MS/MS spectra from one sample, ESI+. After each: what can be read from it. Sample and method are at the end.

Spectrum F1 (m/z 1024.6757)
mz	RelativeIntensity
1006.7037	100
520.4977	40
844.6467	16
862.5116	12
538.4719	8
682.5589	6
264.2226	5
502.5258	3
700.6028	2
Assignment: Best ion formula, uncertain: C52H98NO18+. This scan alone may not settle the call. Some main peaks are unassigned, so the spectrum may be mixed. tR 17.5 min.

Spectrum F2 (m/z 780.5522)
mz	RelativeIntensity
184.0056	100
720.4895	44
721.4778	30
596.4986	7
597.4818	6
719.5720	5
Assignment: Best ion formula, uncertain: C44H79NO8P+. This scan alone may not settle the call. tR 17.5 min.

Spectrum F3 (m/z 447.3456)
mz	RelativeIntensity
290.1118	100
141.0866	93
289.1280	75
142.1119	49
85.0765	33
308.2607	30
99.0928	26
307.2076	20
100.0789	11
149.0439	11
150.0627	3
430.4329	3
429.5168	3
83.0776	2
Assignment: Best ion formula, uncertain: C28H47O4+. This scan alone may not settle the call. Some main peaks are unassigned, so the spectrum may be mixed. tR 17.6 min.

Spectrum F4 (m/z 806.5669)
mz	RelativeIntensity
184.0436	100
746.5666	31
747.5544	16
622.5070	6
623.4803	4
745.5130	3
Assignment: Ion C46H81NO8P+, likely [M+H]+ of C46H80NO8P; structure open. Likely class: Glycerophospholipids. Estimated probability 0.74. tR 17.8 min.
Annotated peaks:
747.5544 = C44H78NO6P+•

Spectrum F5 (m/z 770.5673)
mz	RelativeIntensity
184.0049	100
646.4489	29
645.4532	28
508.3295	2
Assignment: Best ion formula, uncertain: C43H81NO8P+. This scan alone may not settle the call. Some main peaks are unassigned, so the spectrum may be mixed. tR 17.9 min.

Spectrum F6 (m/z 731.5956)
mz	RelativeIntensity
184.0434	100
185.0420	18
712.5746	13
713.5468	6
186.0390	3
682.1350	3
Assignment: A weak lead: SM 36:2;O2, C41H81N2O6P, [M+H]+. The selected precursor is its M+2 isotope peak. Estimated probability 0.64. tR 18.4 min.

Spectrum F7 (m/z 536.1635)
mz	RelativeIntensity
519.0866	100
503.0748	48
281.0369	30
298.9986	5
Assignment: Likely siloxane background ion. This scan alone may not settle the call. Estimated probability 0.93. tR 18.5 min.

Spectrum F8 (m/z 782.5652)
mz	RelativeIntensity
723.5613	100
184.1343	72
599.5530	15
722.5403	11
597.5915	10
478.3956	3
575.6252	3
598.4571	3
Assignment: Best ion formula, uncertain: C42H82NNaO8P+. tR 18.8 min.

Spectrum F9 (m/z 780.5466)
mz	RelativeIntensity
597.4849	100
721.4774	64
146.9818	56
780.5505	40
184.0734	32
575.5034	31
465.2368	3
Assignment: Ion C42H80NNaO8P+, likely [M+Na]+ of C42H80NO8P; structure open. Likely class: Glycerophospholipids. Estimated probability 0.82. tR 18.9 min.
Annotated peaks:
146.9818 = C2H5NaO4P+
575.5034 = C37H67O4+
721.4774 = C39H71NaO8P+
780.5505 = C42H80NNaO8P+ precursor

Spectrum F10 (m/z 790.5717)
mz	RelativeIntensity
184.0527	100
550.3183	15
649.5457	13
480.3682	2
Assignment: Best ion formula, uncertain: C46H81NO7P+. tR 18.9 min.

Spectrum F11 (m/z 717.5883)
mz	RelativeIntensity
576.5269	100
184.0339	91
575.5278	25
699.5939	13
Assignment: Best ion formula, uncertain: C40H82N2O6P+. This scan alone may not settle the call. Estimated probability 0.82. tR 19.2 min.
Annotated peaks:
575.5278 = C33H72N2O3P+

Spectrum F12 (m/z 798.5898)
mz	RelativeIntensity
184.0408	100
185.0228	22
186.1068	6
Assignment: Best ion formula, uncertain: C45H83NO8P+. The selected precursor is its M+2 isotope peak. tR 19.5 min.

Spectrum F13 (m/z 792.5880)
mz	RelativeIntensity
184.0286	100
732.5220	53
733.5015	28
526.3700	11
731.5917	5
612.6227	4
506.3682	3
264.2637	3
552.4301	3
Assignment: Best ion formula, uncertain: C46H83NO7P+. Estimated probability 0.64. tR 19.7 min.
Annotated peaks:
184.0286 = C8H9O3P+•

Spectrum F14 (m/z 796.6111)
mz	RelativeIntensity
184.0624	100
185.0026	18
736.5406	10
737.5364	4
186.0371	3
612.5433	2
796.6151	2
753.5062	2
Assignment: Best ion formula, uncertain: C46H85NO7P+. The selected precursor is its M+2 isotope peak. tR 19.8 min.

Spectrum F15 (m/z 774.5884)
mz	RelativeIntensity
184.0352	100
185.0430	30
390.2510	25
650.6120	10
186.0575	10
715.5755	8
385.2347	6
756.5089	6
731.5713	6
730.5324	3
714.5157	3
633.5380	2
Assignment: Best ion formula, uncertain: C46H80NO8+. This scan alone may not settle the call. tR 19.8 min.

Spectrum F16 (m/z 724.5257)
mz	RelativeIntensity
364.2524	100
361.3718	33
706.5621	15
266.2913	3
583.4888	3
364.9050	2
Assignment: Probably PE 36:3, C41H76NO8P, as [M+H-H2O]+. Estimated probability 0.80. tR 20.0 min.

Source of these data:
Sample origin: Homo sapiens
Study design: Plasma lipidomics of two patient cohorts sampled before and one hour after an intervention: exercise treadmill testing or a planned myocardial infarction. Each patient serves as their own control.
Preparation in this study: Modified Folch chloroform/methanol extraction of 25 µL plasma; reversed-phase CSH C18 LC with positive ESI on an LTQ Orbitrap Velos; Agilent 6560 IM-QTOF also used.
Sample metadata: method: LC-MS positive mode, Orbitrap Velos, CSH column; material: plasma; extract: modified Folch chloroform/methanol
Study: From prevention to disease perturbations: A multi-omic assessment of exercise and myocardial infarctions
